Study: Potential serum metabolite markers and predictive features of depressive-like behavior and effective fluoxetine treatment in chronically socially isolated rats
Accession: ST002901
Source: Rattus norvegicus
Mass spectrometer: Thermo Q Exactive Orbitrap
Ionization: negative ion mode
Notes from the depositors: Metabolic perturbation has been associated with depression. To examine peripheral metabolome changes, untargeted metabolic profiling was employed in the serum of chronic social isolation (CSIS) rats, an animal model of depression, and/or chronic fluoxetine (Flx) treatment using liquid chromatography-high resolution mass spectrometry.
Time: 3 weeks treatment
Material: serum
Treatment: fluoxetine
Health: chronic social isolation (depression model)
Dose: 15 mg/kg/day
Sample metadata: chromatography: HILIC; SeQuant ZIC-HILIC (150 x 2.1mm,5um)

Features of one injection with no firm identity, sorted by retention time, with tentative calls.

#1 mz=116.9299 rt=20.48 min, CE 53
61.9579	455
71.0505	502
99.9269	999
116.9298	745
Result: Reads as inorganic or metal-containing ion. A better scan would help confirm this. The spectrum may be mixed.

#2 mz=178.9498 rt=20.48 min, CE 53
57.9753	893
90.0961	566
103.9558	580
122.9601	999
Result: Reads as inorganic or metal-containing ion. The spectrum may be mixed.

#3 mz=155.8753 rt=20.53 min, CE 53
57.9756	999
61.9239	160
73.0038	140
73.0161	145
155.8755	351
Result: Reads as inorganic or metal-containing ion.

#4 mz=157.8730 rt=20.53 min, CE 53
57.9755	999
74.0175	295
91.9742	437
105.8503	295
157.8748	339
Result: Reads as inorganic or metal-containing ion.

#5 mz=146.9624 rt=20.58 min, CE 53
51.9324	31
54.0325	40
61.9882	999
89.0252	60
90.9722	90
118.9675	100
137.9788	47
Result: No annotation. The spectrum may be mixed.

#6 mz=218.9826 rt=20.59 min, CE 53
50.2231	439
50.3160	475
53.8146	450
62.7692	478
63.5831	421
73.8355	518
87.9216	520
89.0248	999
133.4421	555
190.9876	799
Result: Reads as inorganic or metal-containing ion. A better scan would help confirm this.

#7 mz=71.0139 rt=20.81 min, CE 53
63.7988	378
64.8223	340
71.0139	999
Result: Ion formula probably C3H3O2-. This ion alone may not settle the call.

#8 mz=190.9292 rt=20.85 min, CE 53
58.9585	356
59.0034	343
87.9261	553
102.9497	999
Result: Reads as inorganic or metal-containing ion.

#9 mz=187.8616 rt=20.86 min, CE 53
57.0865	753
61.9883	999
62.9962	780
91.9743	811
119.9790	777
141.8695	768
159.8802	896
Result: Reads as inorganic or metal-containing ion.

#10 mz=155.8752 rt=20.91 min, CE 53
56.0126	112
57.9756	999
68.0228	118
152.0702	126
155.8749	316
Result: Reads as inorganic or metal-containing ion. A better scan would help confirm this.

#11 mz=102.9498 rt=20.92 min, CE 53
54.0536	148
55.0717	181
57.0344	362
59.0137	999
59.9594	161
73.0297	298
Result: Not annotated. The spectrum may be mixed.

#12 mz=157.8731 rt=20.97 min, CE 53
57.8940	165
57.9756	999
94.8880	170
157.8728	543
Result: Reads as inorganic or metal-containing ion. A better scan would help confirm this.

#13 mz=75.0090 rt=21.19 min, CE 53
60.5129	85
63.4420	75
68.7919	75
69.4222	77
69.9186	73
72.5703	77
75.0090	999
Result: Ion formula probably C2H3O3-. A better scan would help confirm this.

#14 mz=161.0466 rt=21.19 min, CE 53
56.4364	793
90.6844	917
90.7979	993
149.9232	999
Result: Ion formula probably C7H5N4O-. A better scan would help confirm this. Some main peaks are unassigned, so the spectrum may be mixed. The spectrum may be mixed.

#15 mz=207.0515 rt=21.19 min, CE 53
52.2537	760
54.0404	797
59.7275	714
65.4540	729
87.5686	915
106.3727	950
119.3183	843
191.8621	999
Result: Ion formula probably C8H7N4O3-. This ion alone may not settle the call. Some main peaks are unassigned, so the spectrum may be mixed.

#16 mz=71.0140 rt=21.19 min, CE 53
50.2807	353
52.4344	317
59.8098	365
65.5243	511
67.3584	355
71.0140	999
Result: Ion formula probably C3H3O2-. This ion alone may not settle the call. Some main peaks are unassigned, so the spectrum may be mixed.

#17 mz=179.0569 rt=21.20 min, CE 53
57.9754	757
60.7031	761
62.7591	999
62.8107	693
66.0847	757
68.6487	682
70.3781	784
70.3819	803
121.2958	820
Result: Ion formula probably C7H7N4O2-. This ion alone may not settle the call. Some main peaks are unassigned, so the spectrum may be mixed. The spectrum may be mixed.

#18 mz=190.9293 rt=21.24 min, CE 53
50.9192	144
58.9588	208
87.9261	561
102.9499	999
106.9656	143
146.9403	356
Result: Reads as inorganic or metal-containing ion.

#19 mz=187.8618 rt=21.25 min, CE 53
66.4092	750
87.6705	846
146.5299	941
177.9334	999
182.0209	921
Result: Reads as inorganic or metal-containing ion. A better scan would help confirm this.

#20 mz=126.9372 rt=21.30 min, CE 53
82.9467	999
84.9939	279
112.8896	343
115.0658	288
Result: Reads as inorganic or metal-containing ion. A better scan would help confirm this.

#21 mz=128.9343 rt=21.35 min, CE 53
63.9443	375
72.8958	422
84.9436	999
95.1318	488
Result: Reads as inorganic or metal-containing ion. The spectrum may be mixed.

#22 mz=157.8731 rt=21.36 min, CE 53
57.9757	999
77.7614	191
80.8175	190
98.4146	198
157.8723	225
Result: Reads as inorganic or metal-containing ion. A better scan would help confirm this.

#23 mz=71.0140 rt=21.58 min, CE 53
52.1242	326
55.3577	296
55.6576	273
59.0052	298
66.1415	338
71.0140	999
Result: Ion formula probably C3H3O2-. This ion alone may not settle the call. Some main peaks are unassigned, so the spectrum may be mixed.

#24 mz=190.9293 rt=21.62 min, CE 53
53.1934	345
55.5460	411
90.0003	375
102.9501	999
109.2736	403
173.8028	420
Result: Reads as inorganic or metal-containing ion. A better scan would help confirm this.

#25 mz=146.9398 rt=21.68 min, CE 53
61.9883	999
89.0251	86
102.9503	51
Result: Reads as inorganic or metal-containing ion. A better scan would help confirm this. The spectrum may be mixed.

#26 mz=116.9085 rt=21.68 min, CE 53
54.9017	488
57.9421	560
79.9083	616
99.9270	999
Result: Reads as inorganic or metal-containing ion. The spectrum may be mixed.

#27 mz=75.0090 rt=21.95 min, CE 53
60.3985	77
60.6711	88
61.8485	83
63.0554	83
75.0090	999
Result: Ion formula C2H3O3-; adduct and structure open. A better scan would help confirm this.

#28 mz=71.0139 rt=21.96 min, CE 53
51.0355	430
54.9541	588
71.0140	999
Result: Ion formula probably C3H3O2-. This ion alone may not settle the call. Some main peaks are unassigned, so the spectrum may be mixed.

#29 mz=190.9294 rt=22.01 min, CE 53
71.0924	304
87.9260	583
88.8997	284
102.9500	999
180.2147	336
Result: Reads as inorganic or metal-containing ion.

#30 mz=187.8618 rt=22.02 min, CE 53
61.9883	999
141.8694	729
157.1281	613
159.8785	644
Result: Reads as inorganic or metal-containing ion. A better scan would help confirm this.

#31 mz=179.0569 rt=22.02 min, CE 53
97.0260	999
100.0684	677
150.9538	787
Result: Ion formula probably C7H7N4O2-. Some main peaks are unassigned, so the spectrum may be mixed. The spectrum may be mixed.

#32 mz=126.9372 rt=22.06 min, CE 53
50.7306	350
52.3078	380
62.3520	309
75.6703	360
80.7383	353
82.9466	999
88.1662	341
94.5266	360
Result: Reads as inorganic or metal-containing ion. A better scan would help confirm this.

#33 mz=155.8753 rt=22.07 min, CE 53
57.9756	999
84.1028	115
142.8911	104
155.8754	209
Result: Reads as inorganic or metal-containing ion. A better scan would help confirm this.

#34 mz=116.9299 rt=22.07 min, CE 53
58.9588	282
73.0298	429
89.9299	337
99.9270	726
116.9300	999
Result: Reads as inorganic or metal-containing ion. The spectrum may be mixed.
